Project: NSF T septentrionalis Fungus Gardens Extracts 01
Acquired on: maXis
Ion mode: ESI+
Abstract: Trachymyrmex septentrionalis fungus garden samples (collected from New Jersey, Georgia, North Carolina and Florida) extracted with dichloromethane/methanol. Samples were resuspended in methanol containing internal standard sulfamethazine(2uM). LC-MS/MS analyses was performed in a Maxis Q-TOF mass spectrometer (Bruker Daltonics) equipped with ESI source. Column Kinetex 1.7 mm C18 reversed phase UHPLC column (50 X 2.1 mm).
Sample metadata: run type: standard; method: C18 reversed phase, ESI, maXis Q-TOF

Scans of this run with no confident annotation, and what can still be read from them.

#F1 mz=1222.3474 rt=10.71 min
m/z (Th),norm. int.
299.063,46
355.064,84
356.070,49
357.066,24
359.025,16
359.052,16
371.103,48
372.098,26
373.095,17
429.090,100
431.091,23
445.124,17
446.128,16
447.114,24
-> Reads as siloxane background ion.

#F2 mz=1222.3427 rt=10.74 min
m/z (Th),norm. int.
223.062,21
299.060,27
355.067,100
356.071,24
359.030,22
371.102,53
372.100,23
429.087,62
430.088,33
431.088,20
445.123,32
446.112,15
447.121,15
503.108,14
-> Reads as siloxane background ion.

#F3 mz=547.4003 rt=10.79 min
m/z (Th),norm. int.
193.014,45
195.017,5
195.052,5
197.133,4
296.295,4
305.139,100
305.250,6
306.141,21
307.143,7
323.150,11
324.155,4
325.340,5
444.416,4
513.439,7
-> Ion C33H55O6+, likely [M+H]+ of C33H54O6; structure open. A better scan would help confirm this.
Structure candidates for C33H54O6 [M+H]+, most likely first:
- Tris(2-ethylhexyl)trimellitate, CCCCC(CC)COC(=O)c1ccc(C(=O)OCC(CC)CCCC)c(C(=O)OCC(CC)CCCC)c1, p=0.39
- trioctyl benzene-1,2,4-tricarboxylate, CCCCCCCCOC(=O)c1ccc(C(=O)OCCCCCCCC)c(C(=O)OCCCCCCCC)c1, p=0.28
- trioctan-2-yl benzene-1,2,4-tricarboxylate, CCCCCCC(C)OC(=O)c1ccc(C(=O)OC(C)CCCCCC)c(C(=O)OC(C)CCCCCC)c1, p=0.03
- none of these, p=0.30
Fragment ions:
- 305.139 C17H21O5+
- 197.133 C15H17+

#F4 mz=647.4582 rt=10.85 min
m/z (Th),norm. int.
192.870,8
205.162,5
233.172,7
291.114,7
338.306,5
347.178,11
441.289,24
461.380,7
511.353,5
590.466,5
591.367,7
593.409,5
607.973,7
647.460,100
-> [M+H]+ of C42H63O3P, probably Irgafos 168, CC(C)(C)c1ccc(OP(Oc2ccc(C(C)(C)C)cc2C(C)(C)C)Oc2ccc(C(C)(C)C)cc2C(C)(C)C)c(C(C)(C)C)c1.

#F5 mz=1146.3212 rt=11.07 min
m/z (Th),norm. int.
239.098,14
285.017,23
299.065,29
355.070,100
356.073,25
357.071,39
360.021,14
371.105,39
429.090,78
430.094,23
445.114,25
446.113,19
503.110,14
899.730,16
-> Reads as siloxane background ion. A better scan would help confirm this.

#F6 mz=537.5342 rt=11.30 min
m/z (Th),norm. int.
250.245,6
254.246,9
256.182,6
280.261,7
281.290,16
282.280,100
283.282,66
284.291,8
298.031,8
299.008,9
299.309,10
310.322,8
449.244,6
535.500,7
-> Tentatively N-[2-(hexadecanoylamino)ethyl]hexadecanamide, CCCCCCCCCCCCCCCC(=O)NCCNC(=O)CCCCCCCCCCCCCCC or a related isomer (C34H68N2O2, [M+H]+). A better scan would help confirm this.
Structure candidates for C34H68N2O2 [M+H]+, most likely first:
- N-[2-(hexadecanoylamino)ethyl]hexadecanamide, CCCCCCCCCCCCCCCC(=O)NCCNC(=O)CCCCCCCCCCCCCCC, p=0.70
- none of these, p=0.30
Fragment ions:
- 282.280 C18H36NO+

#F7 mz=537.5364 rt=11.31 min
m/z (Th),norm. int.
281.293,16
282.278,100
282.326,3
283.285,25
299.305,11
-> Tentatively N-[2-(hexadecanoylamino)ethyl]hexadecanamide, CCCCCCCCCCCCCCCC(=O)NCCNC(=O)CCCCCCCCCCCCCCC or a related isomer (C34H68N2O2, [M+H]+). A better scan would help confirm this.
Structure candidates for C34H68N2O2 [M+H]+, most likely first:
- N-[2-(hexadecanoylamino)ethyl]hexadecanamide, CCCCCCCCCCCCCCCC(=O)NCCNC(=O)CCCCCCCCCCCCCCC, p=0.69
- none of these, p=0.31
Fragment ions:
- 299.305 C18H39N2O+
- 282.278 C18H36NO+

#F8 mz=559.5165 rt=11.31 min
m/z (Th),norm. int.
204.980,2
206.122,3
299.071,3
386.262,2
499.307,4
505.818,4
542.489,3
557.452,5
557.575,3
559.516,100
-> Ion formula C34H68N2NaO2+; adduct and structure open. Another ion of the same compound would help confirm this.

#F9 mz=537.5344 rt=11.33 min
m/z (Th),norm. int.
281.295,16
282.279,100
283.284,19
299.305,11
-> Tentatively N-[2-(hexadecanoylamino)ethyl]hexadecanamide, CCCCCCCCCCCCCCCC(=O)NCCNC(=O)CCCCCCCCCCCCCCC or a related isomer (C34H68N2O2, [M+H]+). Likely class: Fatty Acyls.
Structure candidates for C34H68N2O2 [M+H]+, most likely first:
- N-[2-(hexadecanoylamino)ethyl]hexadecanamide, CCCCCCCCCCCCCCCC(=O)NCCNC(=O)CCCCCCCCCCCCCCC, p=0.68
- none of these, p=0.32
Fragment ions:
- 299.305 C18H39N2O+
- 282.279 C18H36NO+
- 281.295 C18H37N2+

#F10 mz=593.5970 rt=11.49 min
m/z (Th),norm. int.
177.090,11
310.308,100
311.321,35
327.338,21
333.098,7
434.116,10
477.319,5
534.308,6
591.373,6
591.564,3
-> Ion formula probably C38H77N2O2+. A better scan would help confirm this.

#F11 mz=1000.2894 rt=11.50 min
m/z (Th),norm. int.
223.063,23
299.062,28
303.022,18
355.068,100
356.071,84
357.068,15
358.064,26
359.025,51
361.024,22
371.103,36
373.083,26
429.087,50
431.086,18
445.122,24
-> Reads as siloxane background ion. A better scan would help confirm this.

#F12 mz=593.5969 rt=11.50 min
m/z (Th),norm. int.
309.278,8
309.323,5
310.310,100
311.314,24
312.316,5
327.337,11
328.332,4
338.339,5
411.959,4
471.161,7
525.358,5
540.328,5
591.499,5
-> Ion C38H77N2O2+, likely [M+H]+ of C38H76N2O2; structure open. A better scan would help confirm this.
Structure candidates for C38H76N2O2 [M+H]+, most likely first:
- CCCCCCCCCCCCCCCCCC(=O)NCCNC(=O)CCCCCCCCCCCCCCCCC, p=0.35
- CC(C)CCCCCCCCCCCCCCC(=O)NCCNC(=O)CCCCCCCCCCCCCCC(C)C, p=0.04
- none of these, p=0.61
Fragment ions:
- 327.337 C20H43N2O+
- 310.310 C20H40NO+
- 309.278 C20H37O2+

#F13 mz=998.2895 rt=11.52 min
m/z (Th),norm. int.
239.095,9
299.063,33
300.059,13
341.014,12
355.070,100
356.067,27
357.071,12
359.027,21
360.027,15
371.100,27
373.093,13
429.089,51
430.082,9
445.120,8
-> Reads as siloxane background ion.

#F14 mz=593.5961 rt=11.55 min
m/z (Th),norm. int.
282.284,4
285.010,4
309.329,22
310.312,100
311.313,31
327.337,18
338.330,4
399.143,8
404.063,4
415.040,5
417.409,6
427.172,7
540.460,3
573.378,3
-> Tentatively CCCCCCCCCCCCCCCCCC(=O)NCCNC(=O)CCCCCCCCCCCCCCCCC or a related isomer (C38H76N2O2, [M+H]+). A better scan would help confirm this.
Structure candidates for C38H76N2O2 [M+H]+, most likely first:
- CCCCCCCCCCCCCCCCCC(=O)NCCNC(=O)CCCCCCCCCCCCCCCCC, p=0.52
- CC(C)CCCCCCCCCCCCCCC(=O)NCCNC(=O)CCCCCCCCCCCCCCC(C)C, p=0.06
- none of these, p=0.42
Fragment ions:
- 327.337 C20H43N2O+
- 310.312 C20H40NO+

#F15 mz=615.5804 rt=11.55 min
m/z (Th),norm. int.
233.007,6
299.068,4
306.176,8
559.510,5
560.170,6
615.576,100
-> Ion formula probably C38H76N2NaO2+. Another ion of the same compound would help confirm this.

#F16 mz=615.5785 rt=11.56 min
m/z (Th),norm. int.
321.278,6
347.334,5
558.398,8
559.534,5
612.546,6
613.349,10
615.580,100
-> Ion formula probably C38H76N2NaO2+. Another ion of the same compound would help confirm this.

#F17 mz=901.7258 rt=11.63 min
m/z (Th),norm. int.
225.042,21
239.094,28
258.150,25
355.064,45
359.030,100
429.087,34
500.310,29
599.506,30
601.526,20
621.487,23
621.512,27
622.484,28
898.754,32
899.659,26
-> Ion formula probably C57H98NaO6+.

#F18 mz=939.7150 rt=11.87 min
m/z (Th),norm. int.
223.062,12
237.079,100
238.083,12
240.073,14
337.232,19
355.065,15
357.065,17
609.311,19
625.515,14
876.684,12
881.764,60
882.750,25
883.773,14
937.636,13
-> Ion formula probably C53H100N2O9P+.

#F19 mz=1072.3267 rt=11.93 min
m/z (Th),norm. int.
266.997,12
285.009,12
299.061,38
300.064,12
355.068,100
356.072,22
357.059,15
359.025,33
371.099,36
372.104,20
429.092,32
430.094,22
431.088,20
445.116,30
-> Reads as siloxane background ion.

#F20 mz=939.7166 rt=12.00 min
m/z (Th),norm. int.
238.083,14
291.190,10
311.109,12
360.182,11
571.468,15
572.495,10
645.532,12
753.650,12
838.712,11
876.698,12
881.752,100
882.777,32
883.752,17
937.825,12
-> Ion formula probably C53H100N2O9P+. Much of the strong signal is not assigned to this ion.

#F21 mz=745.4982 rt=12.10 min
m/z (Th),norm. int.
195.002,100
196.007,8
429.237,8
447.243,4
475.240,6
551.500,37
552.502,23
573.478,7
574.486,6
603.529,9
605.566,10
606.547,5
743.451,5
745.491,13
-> Ion formula probably C38H75NaO10P+.
Fragment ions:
- 745.491 precursor
- 603.529 C37H72NaO4+
- 429.237 C20H39NaO6P+
- 195.002 C3H9NaO6P+

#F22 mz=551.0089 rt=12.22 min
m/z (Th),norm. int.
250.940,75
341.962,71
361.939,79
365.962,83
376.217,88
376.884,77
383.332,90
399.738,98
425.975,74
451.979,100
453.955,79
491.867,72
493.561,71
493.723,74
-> Reads as inorganic or metal-containing ion.

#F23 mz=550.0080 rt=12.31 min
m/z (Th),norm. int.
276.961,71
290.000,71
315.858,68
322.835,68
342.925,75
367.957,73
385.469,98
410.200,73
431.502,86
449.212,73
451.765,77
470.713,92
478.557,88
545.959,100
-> Reads as inorganic or metal-containing ion.

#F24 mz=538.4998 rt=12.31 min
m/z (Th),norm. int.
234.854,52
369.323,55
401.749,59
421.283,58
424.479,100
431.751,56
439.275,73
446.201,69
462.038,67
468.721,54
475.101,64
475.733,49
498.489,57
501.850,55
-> Reads as inorganic or metal-containing ion.

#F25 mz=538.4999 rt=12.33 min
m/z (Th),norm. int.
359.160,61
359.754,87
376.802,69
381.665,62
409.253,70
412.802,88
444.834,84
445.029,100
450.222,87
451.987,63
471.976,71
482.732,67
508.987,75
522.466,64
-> Reads as inorganic or metal-containing ion.

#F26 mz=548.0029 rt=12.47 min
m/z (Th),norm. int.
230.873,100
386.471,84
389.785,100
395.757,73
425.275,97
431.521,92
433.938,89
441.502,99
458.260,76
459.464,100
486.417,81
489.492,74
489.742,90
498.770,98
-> Reads as inorganic or metal-containing ion.

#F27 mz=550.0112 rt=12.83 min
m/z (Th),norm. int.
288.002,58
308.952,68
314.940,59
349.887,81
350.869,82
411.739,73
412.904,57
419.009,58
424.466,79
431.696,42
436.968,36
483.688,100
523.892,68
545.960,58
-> Reads as inorganic or metal-containing ion.
